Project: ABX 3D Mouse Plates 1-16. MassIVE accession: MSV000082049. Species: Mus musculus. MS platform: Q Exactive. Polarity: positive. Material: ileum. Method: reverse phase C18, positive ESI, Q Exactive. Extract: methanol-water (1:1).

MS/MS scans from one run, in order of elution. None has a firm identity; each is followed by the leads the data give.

Spectrum(spectrum=1, precursorMz=764.3981, charge="1+", retentionTimeS=199, data=[(70.066, 100, "C4H8N+"), (129.102, 84), (86.097, 79, "C5H12N+"), (84.081, 72, "C5H10N+"), (110.071, 67, "C5H8N3+"), (120.081, 61, "C8H10N+"), (403.198, 40), (136.076, 39, "C8H10NO+"), (72.081, 36, "C4H10N+"), (284.139, 32, "C16H18N3O2+"), (125.071, 27, "C6H9N2O+"), (256.145, 25, "C15H18N3O+"), (159.092, 25, "C10H11N2+"), (171.149, 19, "C9H19N2O+")])
Annotation: Likely CC(C)C(N)C(=O)NC(C(=O)NC(Cc1ccc(O)cc1)C(=O)N1CCCC1C(=O)NC(Cc1c[nH]c2ccccc12)C(=O)NC(C(=O)O)C(C)O)C(C)C or a close isomer (C39H53N7O9, [M+H]+). This scan alone may not settle the call. (p = 0.70).
Structure candidates for C39H53N7O9 [M+H]+, most likely first: CC(C)C(N)C(=O)NC(C(=O)NC(Cc1ccc(O)cc1)C(=O)N1CCCC1C(=O)NC(Cc1c[nH]c2ccccc12)C(=O)NC(C(=O)O)C(C)O)C(C)C, p=0.70 | none of these, p=0.30

Spectrum(spectrum=2, precursorMz=740.3969, charge="1+", retentionTimeS=200, data=[(70.066, 100, "C4H8N+"), (86.097, 77, "C5H12N+"), (740.398, 72, "C35H55N7NaO9+ precursor"), (120.081, 40, "C8H10N+"), (72.081, 39, "C4H10N+"), (84.081, 27, "C5H10N+"), (110.072, 23, "C5H8N3+"), (84.045, 16, "C4H6NO+"), (538.303, 16), (136.076, 15, "C8H10NO+"), (425.217, 14), (129.102, 7), (471.223, 7), (683.378, 7, "C35H51N6O8+ loss of H4NNaO")])
Annotation: Tentative composition C35H55N7NaO9+. This ion alone may not settle the call. (p = 0.70)

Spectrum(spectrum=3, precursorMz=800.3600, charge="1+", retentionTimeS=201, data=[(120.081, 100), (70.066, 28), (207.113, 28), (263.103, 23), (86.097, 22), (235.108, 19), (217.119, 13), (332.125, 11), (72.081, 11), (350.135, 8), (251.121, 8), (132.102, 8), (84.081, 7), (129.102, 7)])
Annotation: Small ions: 132.102 C6H14NO2+, 120.081 C8H10N+, 86.097 C5H12N+, 84.081 C5H10N+, 72.081 C4H10N+, 70.066 C4H8N+. Often a marker: 120.081 (phenylalanine immonium), 86.097 (leucine or isoleucine immonium), 70.066 (proline immonium); isomers are possible. No confident formula. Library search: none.

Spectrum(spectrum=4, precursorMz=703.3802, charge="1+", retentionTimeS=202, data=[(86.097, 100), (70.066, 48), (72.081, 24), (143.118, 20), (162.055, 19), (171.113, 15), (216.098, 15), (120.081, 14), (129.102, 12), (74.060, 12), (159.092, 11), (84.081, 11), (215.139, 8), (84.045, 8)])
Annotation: Small ions: 159.092 C10H11N2+, 143.118 C7H15N2O+, 120.081 C8H10N+, 86.097 C5H12N+, 84.081 C5H10N+, 84.045 C4H6NO+, 74.060 C3H8NO+, 72.081 C4H10N+, 70.066 C4H8N+. Often a marker: 86.097 (leucine or isoleucine immonium), 70.066 (proline immonium); isomers are possible. No confident formula. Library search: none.

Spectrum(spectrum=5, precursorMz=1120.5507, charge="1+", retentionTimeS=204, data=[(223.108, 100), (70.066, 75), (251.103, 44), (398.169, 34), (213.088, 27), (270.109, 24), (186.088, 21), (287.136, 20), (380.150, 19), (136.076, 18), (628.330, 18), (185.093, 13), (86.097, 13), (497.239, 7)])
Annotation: Small ions: 136.076 C8H10NO+, 86.097 C5H12N+, 70.066 C4H8N+. Often a marker: 136.076 (tyrosine immonium), 70.066 (proline immonium); isomers are possible. No confident formula. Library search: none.

Spectrum(spectrum=6, precursorMz=800.3438, charge="1+", retentionTimeS=205, data=[(120.081, 100, "C8H10N+"), (70.066, 48, "C4H8N+"), (86.097, 34, "C5H12N+"), (235.108, 25, "C12H15N2O3+"), (207.113, 23, "C11H15N2O2+"), (263.102, 23, "C13H15N2O4+"), (136.076, 19, "C8H10NO+"), (72.081, 15, "C4H10N+"), (104.053, 11), (332.124, 11, "C16H18N3O5+"), (350.138, 10), (320.125, 10), (84.045, 9, "C4H6NO+"), (110.071, 9, "C5H8N3+")])
Annotation: Tentative composition C37H50N7O13+. (p = 0.79)

Spectrum(spectrum=7, precursorMz=655.3431, charge="1+", retentionTimeS=205, data=[(655.344, 100, "C31H48N6NaO8+ precursor"), (86.097, 31, "C5H12N+"), (70.066, 30, "C4H8N+"), (324.189, 13), (136.076, 10, "C8H10NO+"), (72.081, 10, "C4H10N+"), (508.275, 9, "C22H39N5NaO7+ loss of C9H9NO"), (120.081, 8, "C8H10N+"), (129.102, 7), (506.256, 7), (84.081, 6, "C5H10N+"), (637.334, 6, "C31H46N6NaO7+ loss of H2O"), (155.082, 6, "C7H11N2O2+"), (84.045, 5, "C4H6NO+")])
Annotation: C31H48N6NaO8+; most likely C31H48N6O8 as [M+Na]+. No structure assigned. This ion alone may not settle the call. (p = 0.86)

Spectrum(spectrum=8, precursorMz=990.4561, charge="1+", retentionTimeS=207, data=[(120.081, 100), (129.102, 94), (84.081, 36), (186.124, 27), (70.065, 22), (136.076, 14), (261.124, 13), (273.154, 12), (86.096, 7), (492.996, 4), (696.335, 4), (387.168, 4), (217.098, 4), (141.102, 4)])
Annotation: Small ions: 136.076 C8H10NO+, 120.081 C8H10N+, 86.096 C5H12N+, 84.081 C5H10N+, 70.065 C4H8N+. Often a marker: 120.081 (phenylalanine immonium), 84.081 (lysine or pipecolate immonium), 70.065 (proline immonium); isomers are possible. No confident formula. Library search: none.

Spectrum(spectrum=9, precursorMz=811.4332, charge="1+", retentionTimeS=208, data=[(86.097, 100, "C5H12N+"), (70.065, 94, "C4H8N+"), (811.434, 77, "C38H60N8NaO10+ precursor"), (496.251, 40), (120.081, 31, "C8H10N+"), (72.081, 28, "C4H10N+"), (110.072, 26, "C5H8N3+"), (312.168, 25), (129.103, 13), (84.081, 13, "C5H10N+"), (609.344, 12), (84.045, 11, "C4H6NO+"), (494.257, 10), (361.221, 9)])
Annotation: C38H60N8NaO10+; most likely C38H60N8O10 as [M+Na]+. No structure assigned. Likely class: Polypeptides. This ion alone may not settle the call. (p = 0.90)

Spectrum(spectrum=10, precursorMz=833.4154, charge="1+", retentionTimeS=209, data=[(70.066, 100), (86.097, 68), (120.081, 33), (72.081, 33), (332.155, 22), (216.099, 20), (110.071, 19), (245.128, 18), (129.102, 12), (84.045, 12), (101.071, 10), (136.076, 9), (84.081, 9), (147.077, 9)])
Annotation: Small ions: 147.077 C5H11N2O3+, 136.076 C8H10NO+, 120.081 C8H10N+, 110.071 C5H8N3+, 101.071 C4H9N2O+, 86.097 C5H12N+, 84.081 C5H10N+, 84.045 C4H6NO+, 72.081 C4H10N+, 70.066 C4H8N+. Often a marker: 120.081 (phenylalanine immonium), 110.071 (histidine immonium), 86.097 (leucine or isoleucine immonium); isomers are possible. No confident formula. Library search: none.

Spectrum(spectrum=11, precursorMz=463.1847, charge="1+", retentionTimeS=210, data=[(463.185, 100, "C24H28N2NaO6+ precursor"), (86.097, 80, "C5H12N+"), (70.066, 34, "C4H8N+"), (120.081, 22, "C8H10N+"), (72.081, 16, "C4H10N+"), (84.081, 11, "C5H10N+"), (110.071, 11), (129.103, 10), (136.075, 8, "C8H10NO+"), (84.044, 8, "C4H6NO+"), (126.022, 5), (88.039, 3), (87.100, 3), (201.123, 3)])
Annotation: [M+Na]+ of C24H28N2O6; best candidate, uncertain: Diferuloyl putrescine, COc1cc(C=CC(=O)NCCCCNC(=O)C=Cc2ccc(O)c(OC)c2)ccc1O. Likely class: Cinnamic acids and derivatives. (p = 0.66).
Structure candidates for C24H28N2O6 [M+Na]+, most likely first: Diferuloyl putrescine, COc1cc(C=CC(=O)NCCCCNC(=O)C=Cc2ccc(O)c(OC)c2)ccc1O, p=0.66 | COc1ccc(C=CC(=O)NCCCCNC(=O)C=Cc2ccc(OC)c(O)c2)cc1O, p=0.05 | none of these, p=0.29

Spectrum(spectrum=12, precursorMz=692.3604, charge="1+", retentionTimeS=212, data=[(86.097, 100, "C5H12N+"), (235.108, 60, "C12H15N2O3+"), (70.066, 43, "C4H8N+"), (263.103, 41, "C13H15N2O4+"), (120.081, 31, "C8H10N+"), (72.081, 26, "C4H10N+"), (129.102, 20), (376.187, 19), (132.102, 17, "C6H14NO2+"), (136.076, 15, "C8H10NO+"), (189.124, 15, "C8H17N2O3+"), (84.081, 14, "C5H10N+"), (110.072, 12, "C5H8N3+"), (84.045, 10, "C4H6NO+")])
Annotation: Tentative composition C32H50N7O10+. (p = 0.52)

Spectrum(spectrum=13, precursorMz=754.4130, charge="1+", retentionTimeS=212, data=[(754.413, 100, "C36H57N7NaO9+ precursor"), (86.097, 45, "C5H12N+"), (70.065, 34, "C4H8N+"), (72.081, 21, "C4H10N+"), (425.216, 21), (120.081, 17, "C8H10N+"), (324.190, 16), (508.284, 12), (129.102, 11), (84.081, 11, "C5H10N+"), (538.300, 10), (110.072, 8, "C5H8N3+"), (201.124, 8, "C9H17N2O3+"), (136.076, 8, "C8H10NO+")])
Annotation: C36H57N7NaO9+; most likely C36H57N7O9 as [M+Na]+. No structure assigned. This ion alone may not settle the call. (p = 0.71)

Spectrum(spectrum=14, precursorMz=732.4305, charge="1+", retentionTimeS=213, data=[(86.097, 100, "C5H12N+"), (70.065, 86, "C4H8N+"), (167.082, 67, "C8H11N2O2+"), (185.092, 62, "C8H13N2O3+"), (280.166, 58, "C14H22N3O3+"), (120.081, 44, "C8H10N+"), (298.176, 39, "C14H24N3O4+"), (72.081, 36, "C4H10N+"), (397.245, 26), (219.150, 23, "C13H19N2O+"), (157.098, 21, "C7H13N2O2+"), (486.293, 17, "C22H40N5O7+"), (247.145, 14, "C14H19N2O2+"), (369.250, 13)])
Annotation: C36H58N7O9+; most likely C36H57N7O9 as [M+H]+. No structure assigned. This scan alone may not settle the call. (p = 0.87)

Spectrum(spectrum=15, precursorMz=465.1995, charge="1+", retentionTimeS=213, data=[(465.200, 100, "C24H30N2NaO6+ precursor"), (86.097, 30, "C5H12N+"), (70.065, 13, "C4H8N+"), (72.081, 12, "C4H10N+"), (120.081, 11, "C8H10N+"), (110.071, 5), (129.102, 5), (84.081, 4, "C5H10N+"), (84.045, 4, "C4H6NO+"), (102.055, 2, "C4H8NO2+"), (55.055, 2, "C4H7+"), (157.133, 2, "C8H17N2O+"), (136.076, 1, "C8H10NO+"), (87.100, 1)])
Annotation: C24H30N2NaO6+; most likely C24H30N2O6 as [M+Na]+. No structure assigned. Likely class: Cinnamic acids and derivatives. This ion alone may not settle the call. (p = 0.87)

Spectrum(spectrum=16, precursorMz=870.3900, charge="1+", retentionTimeS=214, data=[(201.124, 100, "C9H17N2O3+"), (86.097, 86, "C5H12N+"), (136.076, 75, "C8H10NO+"), (70.066, 63, "C4H8N+"), (229.119, 44, "C10H17N2O4+"), (74.060, 21, "C3H8NO+"), (120.081, 21, "C8H10N+"), (217.082, 19, "C8H13N2O5+"), (251.103, 18, "C12H15N2O4+"), (445.196, 16), (72.081, 15, "C4H10N+"), (279.097, 15, "C13H15N2O5+"), (319.167, 14), (380.146, 12)])
Annotation: Tentative composition C38H60N7O14S+. (p = 0.65)

Spectrum(spectrum=17, precursorMz=433.1739, charge="1+", retentionTimeS=216, data=[(433.174, 100, "C23H26N2NaO5+ precursor"), (86.097, 30, "C5H12N+"), (84.081, 11, "C5H10N+"), (70.065, 9, "C4H8N+"), (120.081, 9, "C8H10N+"), (129.102, 9), (72.081, 6, "C4H10N+"), (110.071, 5), (84.044, 4, "C4H6NO+"), (136.076, 2, "C8H10NO+"), (60.045, 1, "C2H6NO+"), (257.127, 1), (56.050, 1), (87.100, 1)])
Annotation: Tentative composition C23H26N2NaO5+. (p = 0.70)

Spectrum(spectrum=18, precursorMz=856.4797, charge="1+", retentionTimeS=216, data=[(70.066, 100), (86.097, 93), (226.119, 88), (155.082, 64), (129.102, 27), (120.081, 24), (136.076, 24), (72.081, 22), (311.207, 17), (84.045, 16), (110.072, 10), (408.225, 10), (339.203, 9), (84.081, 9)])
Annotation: Small ions: 155.082 C7H11N2O2+, 136.076 C8H10NO+, 120.081 C8H10N+, 86.097 C5H12N+, 84.081 C5H10N+, 84.045 C4H6NO+, 72.081 C4H10N+, 70.066 C4H8N+. Often a marker: 136.076 (tyrosine immonium), 120.081 (phenylalanine immonium), 86.097 (leucine or isoleucine immonium); isomers are possible. No confident formula. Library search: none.

Spectrum(spectrum=19, precursorMz=825.4488, charge="1+", retentionTimeS=218, data=[(70.066, 100, "C4H8N+"), (825.449, 93, "C41H61N8O10+ precursor"), (86.097, 66, "C5H12N+"), (496.253, 53), (72.081, 46, "C4H10N+"), (312.167, 35), (155.082, 33, "C7H11N2O2+"), (609.338, 28), (508.274, 27, "C19H38N7O9+"), (120.081, 22, "C8H10N+"), (129.102, 21), (181.098, 19, "C9H13N2O2+"), (201.123, 19, "C9H17N2O3+"), (324.189, 19, "C11H26N5O6+")])
Annotation: Tentative composition C41H61N8O10+. This scan alone may not settle the call. (p = 0.73)

Spectrum(spectrum=20, precursorMz=411.1921, charge="1+", retentionTimeS=219, data=[(177.055, 100, "C10H9O3+ feruloyl acylium"), (147.044, 36, "C9H7O2+ coumaroyl acylium"), (235.144, 24, "C13H19N2O2+ (piece *NCCCCNC(=O)C=Cc1ccc(O)cc1)"), (145.029, 24, "C9H5O2+"), (265.155, 18, "C14H21N2O3+ loss of C9H6O2"), (218.118, 6, "C13H16NO2+ (piece *CCCCNC(=O)C=Cc1ccc(O)cc1)"), (86.097, 5, "C5H12N+"), (72.081, 5, "C4H10N+"), (178.059, 4), (89.107, 4), (248.129, 3), (70.066, 2), (411.193, 2, "C23H27N2O5+ precursor"), (120.081, 2)])
Annotation: [M+H]+ of C23H26N2O5, probably COc1cc(C=CC(=O)NCCCCNC(=O)C=Cc2ccc(O)cc2)ccc1O. Likely class: Cinnamic acids and derivatives. (p = 0.71).
Structure candidates for C23H26N2O5 [M+H]+, most likely first: COc1cc(C=CC(=O)NCCCCNC(=O)C=Cc2ccc(O)cc2)ccc1O, p=0.71 | Coumaroyl feruloylputrescine, COc1cc(C=CC(=O)N(CCCCN)C(=O)C=Cc2ccc(O)cc2)ccc1O, p=0.04 | none of these, p=0.25

Spectrum(spectrum=21, precursorMz=462.2679, charge="1+", retentionTimeS=220, data=[(126.022, 100, "C2H8NO3S+"), (462.268, 61, "C26H40NO4S+ precursor"), (337.253, 48, "C24H33O+ loss of C2H7NO3S"), (159.117, 36, "C12H15+"), (161.133, 32, "C12H17+"), (319.242, 31, "C24H31+ loss of C2H9NO4S"), (208.064, 25, "C7H14NO4S+"), (199.148, 22, "C15H19+"), (213.164, 22, "C16H21+"), (185.133, 17, "C14H17+"), (147.117, 16, "C11H15+"), (175.148, 13, "C13H19+"), (209.133, 13, "C16H17+"), (145.101, 12, "C11H13+")])
Annotation: Tentative composition C26H40NO4S+. (p = 0.64)

Spectrum(spectrum=22, precursorMz=803.4674, charge="1+", retentionTimeS=220, data=[(70.066, 100, "C4H8N+"), (120.081, 87, "C8H10N+"), (86.097, 82, "C5H12N+"), (185.092, 64, "C8H13N2O3+"), (167.082, 62, "C8H11N2O2+"), (280.166, 53, "C14H22N3O3+"), (298.176, 45, "C14H24N3O4+"), (72.081, 31, "C4H10N+"), (486.294, 28, "C22H40N5O7+"), (171.113, 27, "C8H15N2O2+"), (143.118, 25, "C7H15N2O+"), (314.149, 22, "C17H20N3O3+"), (397.246, 20), (157.098, 20, "C7H13N2O2+")])
Annotation: Tentative composition C39H63N8O10+. (p = 0.59)

Spectrum(spectrum=23, precursorMz=745.4270, charge="1+", retentionTimeS=221, data=[(86.097, 100, "C5H12N+"), (70.065, 55, "C4H8N+"), (272.176, 40, "C16H22N3O+"), (120.081, 36, "C8H10N+"), (159.092, 34, "C10H11N2+"), (72.081, 23, "C4H10N+"), (297.155, 22), (255.149, 20, "C16H19N2O+"), (269.162, 17), (315.167, 15), (84.081, 14, "C5H10N+"), (229.155, 13, "C11H21N2O3+"), (129.102, 13), (187.087, 12, "C11H11N2O+")])
Annotation: Tentative composition C36H57N8O9+. (p = 0.53)

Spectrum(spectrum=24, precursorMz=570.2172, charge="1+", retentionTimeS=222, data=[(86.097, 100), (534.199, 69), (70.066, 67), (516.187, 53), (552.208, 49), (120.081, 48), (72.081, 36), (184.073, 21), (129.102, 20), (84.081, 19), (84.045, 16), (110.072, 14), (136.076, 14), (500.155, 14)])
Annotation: Neutral losses: H2O to 552.208, 3 H2O to 516.187. Small ions: 136.076 C8H10NO+, 120.081 C8H10N+, 110.072 C5H8N3+, 86.097 C5H12N+, 84.081 C5H10N+, 84.045 C4H6NO+, 72.081 C4H10N+, 70.066 C4H8N+. Often a marker: 120.081 (phenylalanine immonium), 84.081 (lysine or pipecolate immonium), 84.045 (glutamate or glutamine fragment); isomers are possible. Ranked ion formulas (unconfirmed): C25H33N5NaO9+, score 0.23; C31H32N5O4S+, score 0.14. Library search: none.

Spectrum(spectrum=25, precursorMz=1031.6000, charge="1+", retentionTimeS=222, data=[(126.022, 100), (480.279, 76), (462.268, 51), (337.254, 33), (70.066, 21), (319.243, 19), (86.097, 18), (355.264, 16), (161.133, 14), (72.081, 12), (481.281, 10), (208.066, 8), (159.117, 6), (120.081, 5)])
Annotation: Small ions: 161.133 C12H17+, 159.117 C12H15+, 86.097 C5H12N+, 72.081 C4H10N+, 70.066 C4H8N+. Often a marker: 86.097 (leucine or isoleucine immonium), 70.066 (proline immonium); isomers are possible. No confident formula. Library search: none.

Spectrum(spectrum=26, precursorMz=450.2692, charge="1+", retentionTimeS=225, data=[(161.133, 100, "C12H17+"), (147.117, 81, "C11H15+"), (450.268, 69, "C25H40NO4S+ precursor"), (126.022, 67, "C2H8NO3S+"), (135.117, 55, "C10H15+"), (86.097, 54, "C5H12N+"), (149.133, 30, "C11H17+"), (325.254, 29, "C23H33O+ loss of C2H7NO3S"), (177.128, 24, "C12H17O+"), (70.065, 22, "C4H8N+"), (208.065, 22, "C7H14NO4S+"), (120.081, 22, "C8H10N+"), (107.086, 18, "C8H11+"), (133.101, 18, "C10H13+")])
Annotation: Tentatively CC(CC(=O)NCCS(=O)(=O)O)C1CCC2C3C(O)CC4CC(O)CCC4(C)C3CCC12C or a related isomer (C25H43NO6S, [M+H-2H2O]+). Likely class: Steroids and steroid derivatives. (p = 0.67)

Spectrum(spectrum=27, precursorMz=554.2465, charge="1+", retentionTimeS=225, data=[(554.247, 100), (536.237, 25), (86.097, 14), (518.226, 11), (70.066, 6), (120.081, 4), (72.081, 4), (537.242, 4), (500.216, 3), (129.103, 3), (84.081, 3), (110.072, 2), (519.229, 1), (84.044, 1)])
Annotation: Neutral losses: H2O to 536.237, 2 H2O to 518.226, 3 H2O to 500.216. Small ions: 120.081 C8H10N+, 110.072 C5H8N3+, 86.097 C5H12N+, 84.081 C5H10N+, 72.081 C4H10N+, 70.066 C4H8N+. Often a marker: 120.081 (phenylalanine immonium), 86.097 (leucine or isoleucine immonium), 70.066 (proline immonium); isomers are possible. Ranked ion formulas (unconfirmed): C24H36N5O10+, score 0.14. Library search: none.

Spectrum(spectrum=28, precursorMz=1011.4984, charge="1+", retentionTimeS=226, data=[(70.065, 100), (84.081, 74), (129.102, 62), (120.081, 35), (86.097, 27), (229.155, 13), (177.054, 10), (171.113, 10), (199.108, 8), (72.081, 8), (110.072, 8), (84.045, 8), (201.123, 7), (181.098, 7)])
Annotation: Small ions: 171.113 C8H15N2O2+, 120.081 C8H10N+, 110.072 C5H8N3+, 86.097 C5H12N+, 84.081 C5H10N+, 84.045 C4H6NO+, 72.081 C4H10N+, 70.065 C4H8N+. Often a marker: 120.081 (phenylalanine immonium), 86.097 (leucine or isoleucine immonium), 84.081 (lysine or pipecolate immonium); isomers are possible. No confident formula. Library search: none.

Spectrum(spectrum=29, precursorMz=593.3340, charge="1+", retentionTimeS=227, data=[(344.173, 100, "C19H24N2O4+•"), (343.166, 44, "C19H23N2O4+"), (86.097, 33, "C5H12N+"), (593.335, 29, "C33H45N4O6+ precursor"), (70.066, 15, "C4H8N+"), (468.249, 14, "C26H34N3O5+ loss of C7H11NO"), (345.176, 10), (72.081, 9, "C4H10N+"), (120.081, 9, "C8H10N+"), (84.081, 8, "C5H10N+"), (110.071, 8, "C5H8N3+"), (285.160, 7, "C17H21N2O2+"), (469.259, 7, "C28H37O6+ loss of C5H8N4"), (129.102, 7)])
Annotation: Tentative composition C33H45N4O6+. Likely class: Tetrapyrroles and derivatives. This scan alone may not settle the call. (p = 0.84).
Structure candidates for C33H44N4O6 [M+H]+, most likely first: CCC1=C(C)C(Cc2[nH]c(C=C3N=C(CC4NC(=O)C(C)C4CC)C(C)=C3CCC(=O)O)c(CCC(=O)O)c2C)NC1=O (in silico), p=0.11 | none of these, p=0.89
